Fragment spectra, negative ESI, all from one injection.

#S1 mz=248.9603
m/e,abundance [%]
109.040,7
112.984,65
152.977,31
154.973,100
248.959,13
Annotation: Reads as inorganic or metal-containing ion. Estimated probability 0.80. Retention 16.1 min. Collision energy 21.5.

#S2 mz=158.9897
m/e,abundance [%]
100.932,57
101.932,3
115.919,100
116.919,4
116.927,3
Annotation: Reads as inorganic or metal-containing ion. Estimated probability 0.80. The spectrum may be mixed. Retention 16.3 min. Collision energy 21.5.

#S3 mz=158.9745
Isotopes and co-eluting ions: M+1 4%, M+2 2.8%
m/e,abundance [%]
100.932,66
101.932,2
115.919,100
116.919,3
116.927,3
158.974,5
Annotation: Reads as inorganic or metal-containing ion. Estimated probability 0.80. Retention 16.3 min. Collision energy 21.5.

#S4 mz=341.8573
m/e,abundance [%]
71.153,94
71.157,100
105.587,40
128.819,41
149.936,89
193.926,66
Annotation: Reads as inorganic or metal-containing ion. This scan alone may not settle the call. Estimated probability 0.78. Retention 16.2 min. Collision energy 21.5.

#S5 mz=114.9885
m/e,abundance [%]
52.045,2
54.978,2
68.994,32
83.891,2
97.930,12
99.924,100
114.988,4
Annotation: Reads as inorganic or metal-containing ion. This scan alone may not settle the call. Estimated probability 0.78. The spectrum may be mixed. Retention 16.3 min. Collision energy 21.5.

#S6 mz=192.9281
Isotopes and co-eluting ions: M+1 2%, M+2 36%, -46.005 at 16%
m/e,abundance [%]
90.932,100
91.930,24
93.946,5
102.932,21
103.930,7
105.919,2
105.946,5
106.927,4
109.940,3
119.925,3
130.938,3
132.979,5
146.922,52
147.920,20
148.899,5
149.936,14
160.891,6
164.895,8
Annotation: Reads as inorganic or metal-containing ion. Estimated probability 0.80. Retention 16.2 min. Collision energy 21.5.

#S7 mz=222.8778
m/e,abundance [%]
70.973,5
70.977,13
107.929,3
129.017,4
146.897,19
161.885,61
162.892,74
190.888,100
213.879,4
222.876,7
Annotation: Reads as inorganic or metal-containing ion. Estimated probability 0.80. Retention 16.4 min. Collision energy 21.5.

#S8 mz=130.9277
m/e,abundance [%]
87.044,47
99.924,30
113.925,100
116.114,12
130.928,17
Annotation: Reads as inorganic or metal-containing ion. Estimated probability 0.80. The spectrum may be mixed. Retention 16.1 min. Collision energy 21.5.

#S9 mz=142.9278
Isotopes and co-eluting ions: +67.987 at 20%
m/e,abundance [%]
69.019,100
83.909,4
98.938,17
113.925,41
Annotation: Reads as inorganic or metal-containing ion. This scan alone may not settle the call. Estimated probability 0.78. Retention 16.1 min. Collision energy 21.5.

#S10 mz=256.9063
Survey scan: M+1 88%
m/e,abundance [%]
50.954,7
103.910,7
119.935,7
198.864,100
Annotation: Reads as inorganic or metal-containing ion. Estimated probability 0.65. Retention 16.2 min. Collision energy 21.5.

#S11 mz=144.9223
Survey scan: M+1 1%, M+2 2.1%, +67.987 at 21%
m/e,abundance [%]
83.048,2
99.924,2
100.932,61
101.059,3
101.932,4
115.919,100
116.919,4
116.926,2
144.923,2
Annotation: Reads as inorganic or metal-containing ion. Estimated probability 0.80. Retention 16.1 min. Collision energy 21.5.

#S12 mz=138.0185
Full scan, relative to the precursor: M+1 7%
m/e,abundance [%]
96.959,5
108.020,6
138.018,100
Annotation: Reads as inorganic or metal-containing ion. This scan alone may not settle the call. Estimated probability 0.78. Retention 16.3 min. Collision energy 21.5.

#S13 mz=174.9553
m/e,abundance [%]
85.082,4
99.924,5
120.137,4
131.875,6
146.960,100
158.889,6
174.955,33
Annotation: Reads as inorganic or metal-containing ion. Estimated probability 0.80. Retention 16.2 min. Collision energy 21.5.

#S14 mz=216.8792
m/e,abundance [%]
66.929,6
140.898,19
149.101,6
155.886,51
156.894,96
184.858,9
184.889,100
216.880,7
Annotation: Reads as inorganic or metal-containing ion. Estimated probability 0.80. Retention 16.3 min. Collision energy 21.5.

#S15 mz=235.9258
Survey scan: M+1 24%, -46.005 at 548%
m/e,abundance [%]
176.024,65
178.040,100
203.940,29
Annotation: Reads as inorganic or metal-containing ion. This scan alone may not settle the call. Estimated probability 0.78. Retention 16.1 min. Collision energy 21.5.

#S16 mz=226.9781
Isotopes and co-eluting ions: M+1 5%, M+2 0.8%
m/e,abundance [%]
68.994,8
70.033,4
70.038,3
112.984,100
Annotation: Reads as inorganic or metal-containing ion. This scan alone may not settle the call. Estimated probability 0.78. Retention 16.1 min. Collision energy 21.5.

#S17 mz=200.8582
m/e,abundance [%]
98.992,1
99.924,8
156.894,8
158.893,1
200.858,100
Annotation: Reads as inorganic or metal-containing ion. Estimated probability 0.80. Retention 16.3 min. Collision energy 21.5.

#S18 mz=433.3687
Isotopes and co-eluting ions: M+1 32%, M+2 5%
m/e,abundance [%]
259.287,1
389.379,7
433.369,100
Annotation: Ion formula C28H49O3-; adduct and structure open. This scan alone may not settle the call. Estimated probability 0.96. Retention 16.2 min. Collision energy 21.5.
Peak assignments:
433.369 = C28H49O3- (precursor)
389.379 = C27H49O- loss of CO2

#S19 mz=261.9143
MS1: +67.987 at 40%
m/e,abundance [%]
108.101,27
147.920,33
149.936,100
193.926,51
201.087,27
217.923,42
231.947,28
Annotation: Reads as inorganic or metal-containing ion. Estimated probability 0.80. Retention 16.1 min. Collision energy 21.5.

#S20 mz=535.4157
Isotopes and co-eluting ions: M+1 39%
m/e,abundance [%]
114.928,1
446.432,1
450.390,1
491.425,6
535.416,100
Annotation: Best ion formula, uncertain: C36H55O3-. Estimated probability 0.88. Retention 16.2 min. Collision energy 21.5.
Peak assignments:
535.416 = C36H55O3- (precursor)
491.425 = C35H55O- loss of CO2
Possible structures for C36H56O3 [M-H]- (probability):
CCC(CCC(C)C1CCC2C3CCC4CC(c5cccc(OC(=O)O)c5)CCC4(C)C3CCC12C)C(C)C: 13%
none of these: 87%

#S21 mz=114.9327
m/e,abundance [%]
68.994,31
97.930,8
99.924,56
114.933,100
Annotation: Reads as inorganic or metal-containing ion. This scan alone may not settle the call. Estimated probability 0.78. Retention 16.3 min. Collision energy 21.5.

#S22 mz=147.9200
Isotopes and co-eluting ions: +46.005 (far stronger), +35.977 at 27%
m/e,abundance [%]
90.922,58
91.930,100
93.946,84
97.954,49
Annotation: Reads as inorganic or metal-containing ion. Estimated probability 0.65. Retention 16.2 min. Collision energy 21.5.

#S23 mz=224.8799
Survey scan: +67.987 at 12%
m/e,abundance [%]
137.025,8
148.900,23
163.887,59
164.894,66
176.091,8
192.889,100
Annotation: Reads as inorganic or metal-containing ion. Estimated probability 0.80. Retention 16.2 min. Collision energy 21.5.

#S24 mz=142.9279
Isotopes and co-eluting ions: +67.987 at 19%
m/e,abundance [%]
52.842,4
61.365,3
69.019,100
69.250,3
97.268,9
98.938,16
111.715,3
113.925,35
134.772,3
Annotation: Reads as inorganic or metal-containing ion. This scan alone may not settle the call. Estimated probability 0.78. Retention 16.3 min. Collision energy 21.5.

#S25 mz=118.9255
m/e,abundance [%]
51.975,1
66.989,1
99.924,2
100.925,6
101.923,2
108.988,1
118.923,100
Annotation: Reads as inorganic or metal-containing ion. Estimated probability 0.80. Retention 16.3 min. Collision energy 21.5.

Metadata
Source: Solanum lycopersicum
Instrument: Thermo Q Exactive Plus Orbitrap
Preparation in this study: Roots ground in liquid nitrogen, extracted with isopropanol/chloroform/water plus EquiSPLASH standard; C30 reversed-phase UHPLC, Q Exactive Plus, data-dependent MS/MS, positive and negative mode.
Run details: strain: Moneymaker; material: roots; method: C30 reversed phase, negative mode; extract: isopropanol/chloroform/methanol lipid extraction; treatment: hypoxia (48 h waterlogging)
Title: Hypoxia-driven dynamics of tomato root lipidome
